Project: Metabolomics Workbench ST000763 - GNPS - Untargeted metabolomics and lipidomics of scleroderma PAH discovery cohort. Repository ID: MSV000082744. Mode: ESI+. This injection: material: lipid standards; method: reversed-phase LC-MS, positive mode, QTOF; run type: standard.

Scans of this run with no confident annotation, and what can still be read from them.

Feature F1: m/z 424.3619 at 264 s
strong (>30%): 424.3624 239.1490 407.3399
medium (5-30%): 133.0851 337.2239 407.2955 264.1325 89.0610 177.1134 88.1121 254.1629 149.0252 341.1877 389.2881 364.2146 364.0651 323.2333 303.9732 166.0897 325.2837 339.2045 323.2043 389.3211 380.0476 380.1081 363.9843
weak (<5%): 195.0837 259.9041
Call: Fragments: 407.3399 C22H47O6+, 239.1490 C10H23O6+. Tentatively Laureth-5, CCCCCCCCCCCCOCCOCCOCCOCCOCCO or a related isomer (C22H46O6, [M+NH4]+).
Ranked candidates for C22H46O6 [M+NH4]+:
Laureth-5, CCCCCCCCCCCCOCCOCCOCCOCCOCCO, p=0.67
not listed, p=0.33

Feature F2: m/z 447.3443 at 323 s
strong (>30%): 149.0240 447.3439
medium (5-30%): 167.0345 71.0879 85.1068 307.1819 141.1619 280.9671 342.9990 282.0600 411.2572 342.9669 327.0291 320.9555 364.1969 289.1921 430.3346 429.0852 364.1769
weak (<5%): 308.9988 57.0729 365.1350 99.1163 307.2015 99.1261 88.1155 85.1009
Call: Main product ions: 167.0345 C8H7O4+, 149.0240 C8H5O3+. Ion C28H47O4+, likely [M+H]+ of C28H46O4; structure open. Likely class: Benzene and substituted derivatives.

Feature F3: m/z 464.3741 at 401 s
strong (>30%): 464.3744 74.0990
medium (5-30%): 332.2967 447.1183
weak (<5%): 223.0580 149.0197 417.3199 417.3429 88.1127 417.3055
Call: Best ion formula, uncertain: C28H50NO4+. A better scan would help confirm this.

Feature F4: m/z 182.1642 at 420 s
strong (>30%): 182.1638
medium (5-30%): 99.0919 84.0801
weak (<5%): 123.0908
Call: Best ion formula, uncertain: C10H20N3+. A better scan would help confirm this.

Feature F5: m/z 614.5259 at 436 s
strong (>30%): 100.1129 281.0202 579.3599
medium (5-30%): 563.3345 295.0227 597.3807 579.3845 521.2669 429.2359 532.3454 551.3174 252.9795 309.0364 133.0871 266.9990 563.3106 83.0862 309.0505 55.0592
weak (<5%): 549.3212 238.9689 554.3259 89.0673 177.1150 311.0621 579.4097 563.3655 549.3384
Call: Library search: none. Formula: undetermined. By mass alone: 100.1129 C6H14N+, 83.0862 C6H11+.

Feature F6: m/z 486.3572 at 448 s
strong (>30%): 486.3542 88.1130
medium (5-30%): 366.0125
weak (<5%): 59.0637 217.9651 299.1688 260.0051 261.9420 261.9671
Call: Best ion formula, uncertain: C28H49NNaO4+. Another ion of the same compound would help confirm this.

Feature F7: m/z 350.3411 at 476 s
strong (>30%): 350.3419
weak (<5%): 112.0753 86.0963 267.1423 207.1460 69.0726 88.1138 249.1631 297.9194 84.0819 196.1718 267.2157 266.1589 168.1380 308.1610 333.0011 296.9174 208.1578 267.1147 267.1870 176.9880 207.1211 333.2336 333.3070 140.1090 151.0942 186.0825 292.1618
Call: Fragment formulas: 168.1380 C10H18NO+, 112.0753 C6H10NO+, 86.0963 C5H12N+, 84.0819 C5H10N+. Best ion formula, uncertain: C23H44NO+.

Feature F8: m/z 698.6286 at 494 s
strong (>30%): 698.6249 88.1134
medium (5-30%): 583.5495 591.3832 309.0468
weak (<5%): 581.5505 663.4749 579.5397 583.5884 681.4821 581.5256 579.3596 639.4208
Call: Best ion formula, uncertain: C42H84NO6+. A better scan would help confirm this.

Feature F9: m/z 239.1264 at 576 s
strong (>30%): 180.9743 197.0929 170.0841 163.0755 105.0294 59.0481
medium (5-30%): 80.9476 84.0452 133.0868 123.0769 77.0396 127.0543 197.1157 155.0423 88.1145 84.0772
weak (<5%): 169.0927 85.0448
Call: Best ion formula, uncertain: C13H19O4+. The call may need more than this one scan.

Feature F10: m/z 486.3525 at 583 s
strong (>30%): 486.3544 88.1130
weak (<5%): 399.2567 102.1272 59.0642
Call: Best ion formula, uncertain: C28H49NNaO4+. Another ion of the same compound would help confirm this.

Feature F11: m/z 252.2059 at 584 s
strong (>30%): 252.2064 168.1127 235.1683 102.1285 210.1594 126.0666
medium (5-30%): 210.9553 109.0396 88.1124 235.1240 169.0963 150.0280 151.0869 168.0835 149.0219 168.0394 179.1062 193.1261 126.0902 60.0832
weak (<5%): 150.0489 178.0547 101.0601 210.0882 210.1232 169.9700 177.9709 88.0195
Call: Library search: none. Tentative formulas, best first: C14H26N3O+ (60% of fragment height). Precursor loses C3H6 to 210.1594. By mass alone: 109.0396 C5H5N2O+, 102.1285 C6H16N+, 88.1124 C5H14N+.

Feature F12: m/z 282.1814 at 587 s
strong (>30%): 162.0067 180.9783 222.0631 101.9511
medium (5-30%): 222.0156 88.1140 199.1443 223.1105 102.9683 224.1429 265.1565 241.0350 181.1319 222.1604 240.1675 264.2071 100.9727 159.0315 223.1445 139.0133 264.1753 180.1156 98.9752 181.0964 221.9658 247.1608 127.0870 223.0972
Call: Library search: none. Formula: undetermined. Precursor loses NH3 to 265.1565, C2H4O2 to 222.1604. By mass alone: 139.0133 C5H3N2O3+.

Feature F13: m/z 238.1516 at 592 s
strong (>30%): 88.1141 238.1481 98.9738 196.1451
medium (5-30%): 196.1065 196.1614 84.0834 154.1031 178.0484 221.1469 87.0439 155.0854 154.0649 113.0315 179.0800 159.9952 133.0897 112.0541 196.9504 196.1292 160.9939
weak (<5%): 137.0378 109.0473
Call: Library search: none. Formula: undetermined. By mass alone: 87.0439 C4H7O2+.

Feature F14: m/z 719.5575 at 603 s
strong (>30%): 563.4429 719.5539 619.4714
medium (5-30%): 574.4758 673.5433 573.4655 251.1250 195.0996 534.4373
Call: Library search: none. Tentative formulas, best first: C42H75N2O7+ (92% of fragment height).

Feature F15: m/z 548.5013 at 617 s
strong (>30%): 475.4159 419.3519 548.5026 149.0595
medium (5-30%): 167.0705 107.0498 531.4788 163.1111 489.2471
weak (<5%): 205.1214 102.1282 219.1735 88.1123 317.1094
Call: Fragments: 475.4159 C31H55O3+, 419.3519 C27H47O3+. [M+NH4]+ of C35H62O3; probably Irganox 1076, CCCCCCCCCCCCCCCCCCOC(=O)CCc1cc(C(C)(C)C)c(O)c(C(C)(C)C)c1 or a near isomer. Likely class: Fatty Acyls.
Ranked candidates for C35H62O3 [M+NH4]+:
Irganox 1076, CCCCCCCCCCCCCCCCCCOC(=O)CCc1cc(C(C)(C)C)c(O)c(C(C)(C)C)c1, p=0.45
octadecyl 3-(2,3-ditert-butyl-4-hydroxyphenyl)propanoate, CCCCCCCCCCCCCCCCCCOC(=O)CCc1ccc(O)c(C(C)(C)C)c1C(C)(C)C, p=0.03
not listed, p=0.52
